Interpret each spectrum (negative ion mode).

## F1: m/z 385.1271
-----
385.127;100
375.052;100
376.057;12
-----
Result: Ion formula probably C21H21O7-. Some main peaks are unassigned, so the spectrum may be mixed.

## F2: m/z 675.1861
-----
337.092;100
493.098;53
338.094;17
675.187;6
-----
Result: Ion formula probably C32H35O16-. Another ion of the same compound would help confirm this.

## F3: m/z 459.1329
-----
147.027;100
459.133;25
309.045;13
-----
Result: Candidate ion formulas, none certain: C21H23N4O6S- (score 0.13, explains 100%). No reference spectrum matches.

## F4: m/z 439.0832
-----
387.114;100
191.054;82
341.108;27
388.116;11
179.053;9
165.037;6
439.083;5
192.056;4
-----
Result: Reads as inorganic or metal-containing ion. This scan alone may not settle the call. Estimated probability 0.78.

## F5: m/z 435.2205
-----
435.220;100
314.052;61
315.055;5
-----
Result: Ion formula probably C20H35O10-. Another ion of the same compound would help confirm this.

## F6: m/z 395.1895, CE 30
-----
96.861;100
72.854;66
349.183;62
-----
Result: Ion formula probably C17H31O10-. Some main peaks are unassigned, so the spectrum may be mixed.

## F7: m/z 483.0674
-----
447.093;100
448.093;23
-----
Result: The ion is C21H20ClO11-. This scan alone may not settle the call.

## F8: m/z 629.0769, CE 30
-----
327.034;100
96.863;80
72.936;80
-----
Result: C28H21O17-; most likely C28H22O17 as [M-H]-. No structure assigned. Some main peaks are unassigned, so the spectrum may be mixed.

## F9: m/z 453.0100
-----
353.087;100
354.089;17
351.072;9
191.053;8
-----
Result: Reads as inorganic or metal-containing ion. This scan alone may not settle the call. Estimated probability 0.78.

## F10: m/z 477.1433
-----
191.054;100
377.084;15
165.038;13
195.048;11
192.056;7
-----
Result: Candidate ion formulas, none certain: C21H25N4O7S- (score 0.10, explains 100%). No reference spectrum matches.

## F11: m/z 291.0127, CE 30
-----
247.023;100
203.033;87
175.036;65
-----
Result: C13H7O8-; most likely C13H8O8 as [M-H]-. No structure assigned. Estimated probability 0.99.
Ranked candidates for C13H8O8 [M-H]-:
11% O=C(O)Cc1c2c3c(cc(O)c(O)c3oc1=O)C(=O)OC2
5% Brevifolincarboxylic acid, O=C1CC(C(=O)O)c2c1oc(=O)c1cc(O)c(O)c(O)c21
84% other
Fragment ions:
203.033: C11H7O4- (C2O4 lost)
247.023: C12H7O6- (CO2 lost)

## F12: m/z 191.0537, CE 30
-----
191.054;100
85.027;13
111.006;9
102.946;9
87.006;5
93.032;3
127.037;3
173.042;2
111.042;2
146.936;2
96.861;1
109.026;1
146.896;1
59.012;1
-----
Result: Neutral losses: H2O to 173.042, CH2O2 + H2O to 127.037. No formula scored well. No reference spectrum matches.

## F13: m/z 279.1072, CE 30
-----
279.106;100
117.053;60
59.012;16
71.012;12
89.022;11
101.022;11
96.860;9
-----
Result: Neutral losses: C6H10O5 to 117.053. Candidate ion formulas, none certain: C12H15N4O4- (score 0.11, explains 88%). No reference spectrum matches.

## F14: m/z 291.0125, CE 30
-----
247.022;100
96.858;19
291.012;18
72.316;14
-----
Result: C13H7O8-; most likely C13H8O8 as [M-H]-. No structure assigned. This scan alone may not settle the call. Estimated probability 0.86.
Ranked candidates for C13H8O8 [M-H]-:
9% O=C(O)Cc1c2c3c(cc(O)c(O)c3oc1=O)C(=O)OC2
4% Brevifolincarboxylic acid, O=C1CC(C(=O)O)c2c1oc(=O)c1cc(O)c(O)c(O)c21
87% other
Fragment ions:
247.022: C12H7O6- (CO2 lost)
291.012: precursor

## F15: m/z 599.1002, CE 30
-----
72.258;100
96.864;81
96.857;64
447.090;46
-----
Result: Ion formula probably C28H23O15-. Some main peaks are unassigned, so the spectrum may be mixed.

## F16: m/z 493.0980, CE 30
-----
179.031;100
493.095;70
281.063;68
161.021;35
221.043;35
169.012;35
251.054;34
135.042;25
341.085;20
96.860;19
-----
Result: C22H21O13-; most likely C22H22O13 as [M-H]-. No structure assigned. Estimated probability 0.98.
Ranked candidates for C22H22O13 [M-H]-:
12% O=C(C=Cc1ccc(O)c(O)c1)OCC1OC(OC(=O)c2cc(O)c(O)c(O)c2)C(O)C(O)C1O (in silico)
88% other
Fragment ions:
169.012: C7H5O5-
221.043: C11H9O5-
251.054: C12H11O6-
281.063: C13H13O7-
341.085: C15H17O9- (C7H4O4 lost)
493.095: precursor

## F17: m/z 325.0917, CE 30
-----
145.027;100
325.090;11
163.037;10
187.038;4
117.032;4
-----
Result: Ion formula probably C15H17O8-. The call may need more than this one scan. Some main peaks are unassigned, so the spectrum may be mixed.

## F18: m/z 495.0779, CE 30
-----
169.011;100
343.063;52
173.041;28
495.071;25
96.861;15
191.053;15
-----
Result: Likely 3,4-di-O-galloylquinic acid, O=C(OC1CC(O)(C(=O)O)CC(O)C1OC(=O)c1cc(O)c(O)c(O)c1)c1cc(O)c(O)c(O)c1 or a close isomer (C21H20O14, [M-H]-). Estimated probability 0.85.
Ranked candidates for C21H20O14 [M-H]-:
19% 3,4-di-O-galloylquinic acid, O=C(OC1CC(O)(C(=O)O)CC(O)C1OC(=O)c1cc(O)c(O)c(O)c1)c1cc(O)c(O)c(O)c1
8% O=C(OC1CC(O)(C(=O)O)CC(OC(=O)c2cc(O)c(O)c(O)c2)C1O)c1cc(O)c(O)c(O)c1
73% other
Fragment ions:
169.011: C7H5O5-
191.053: C7H11O6-
343.063: C14H15O10- (C7H4O4 lost)
495.071: precursor

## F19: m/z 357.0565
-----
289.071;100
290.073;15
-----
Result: Ion formula probably C16H14NaO8-. Another ion of the same compound would help confirm this. Estimated probability 0.87.
Fragment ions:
289.071: C15H13O6- (CHNaO2 lost)

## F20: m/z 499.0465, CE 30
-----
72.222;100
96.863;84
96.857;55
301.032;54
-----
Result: Ion formula probably C21H16NaO13-. Another ion of the same compound would help confirm this. Some main peaks are unassigned, so the spectrum may be mixed.

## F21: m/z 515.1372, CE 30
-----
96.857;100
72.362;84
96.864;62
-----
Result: Ion formula probably C22H27O14-. This scan alone may not settle the call. Some main peaks are unassigned, so the spectrum may be mixed.

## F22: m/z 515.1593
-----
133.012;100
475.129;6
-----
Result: Candidate ion formulas, none certain: C19H31O16- (score 0.74, explains 87%). If C19H31O16-: fragments: 475.129 C16H27O16-, 133.012 C4H5O5-. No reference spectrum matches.

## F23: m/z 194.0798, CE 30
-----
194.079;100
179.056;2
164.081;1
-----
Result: C10H12NO3-; most likely C10H13NO3 as [M-H]-. No structure assigned. Estimated probability 0.86.
Fragment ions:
179.056: C9H9NO3-•
194.079: precursor

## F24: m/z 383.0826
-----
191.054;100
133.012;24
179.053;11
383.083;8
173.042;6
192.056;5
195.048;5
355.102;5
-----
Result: Ion formula probably C13H19O13-. Estimated probability 0.65.
Fragment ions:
179.053: C6H11O6-
191.054: C7H11O6- (C6H8O7 lost)
195.048: C6H11O7- (C7H8O6 lost)
383.083: precursor

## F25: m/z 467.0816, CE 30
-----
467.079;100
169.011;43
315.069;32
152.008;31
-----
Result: [M-H]- of C20H20O13; a weak lead is ginnalin A, O=C(OCC1OCC(OC(=O)c2cc(O)c(O)c(O)c2)C(O)C1O)c1cc(O)c(O)c(O)c1 or something close to it. Estimated probability 0.64.
Ranked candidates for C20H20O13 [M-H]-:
23% ginnalin A, O=C(OCC1OCC(OC(=O)c2cc(O)c(O)c(O)c2)C(O)C1O)c1cc(O)c(O)c(O)c1
9% maplexin C, O=C(OC1COC(CO)C(O)C1OC(=O)c1cc(O)c(O)c(O)c1)c1cc(O)c(O)c(O)c1
9% maplexin D, O=C(OC1COC(CO)C(OC(=O)c2cc(O)c(O)c(O)c2)C1O)c1cc(O)c(O)c(O)c1
6% CC1OC(OC(=O)c2cc(O)c(O)c(O)c2)C(O)C(OC(=O)c2cc(O)c(O)c(O)c2)C1O
53% other
Fragment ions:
169.011: C7H5O5-
315.069: C13H15O9- (C7H4O4 lost)
467.079: precursor

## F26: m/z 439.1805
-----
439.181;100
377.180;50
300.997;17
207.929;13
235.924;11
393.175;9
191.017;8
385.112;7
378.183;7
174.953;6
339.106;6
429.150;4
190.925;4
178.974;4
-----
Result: Ion formula probably C18H31O12-. Estimated probability 0.54.
Fragment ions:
191.017: C6H7O7-
339.106: C16H19O8- (C2H12O4 lost)
377.180: C17H29O9- (CH2O3 lost)
393.175: C17H29O10- (CH2O2 lost)
439.181: precursor

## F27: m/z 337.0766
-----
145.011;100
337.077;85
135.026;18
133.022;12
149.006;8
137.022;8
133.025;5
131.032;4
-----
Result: Ion formula probably C12H17O11-. This scan alone may not settle the call. Some main peaks are unassigned, so the spectrum may be mixed.

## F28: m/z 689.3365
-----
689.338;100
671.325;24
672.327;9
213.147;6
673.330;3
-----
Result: Candidate ion formulas, none certain: C33H53O15- (score 0.74, explains 80%). The first would be C33H54O15 as [M-H]-. If C33H53O15-: fragments: 671.325 C33H51O14-, 213.147 C12H21O3-. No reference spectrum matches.

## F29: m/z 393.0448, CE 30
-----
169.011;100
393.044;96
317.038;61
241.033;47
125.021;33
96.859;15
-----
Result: Candidate ion formulas, none certain: C11H14N4O10P- (score 0.11, explains 89%). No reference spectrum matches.

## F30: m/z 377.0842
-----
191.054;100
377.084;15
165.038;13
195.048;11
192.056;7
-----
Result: No formula scored well. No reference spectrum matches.

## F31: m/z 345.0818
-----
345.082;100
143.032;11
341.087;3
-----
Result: Ion formula probably C14H17O10-. This scan alone may not settle the call.
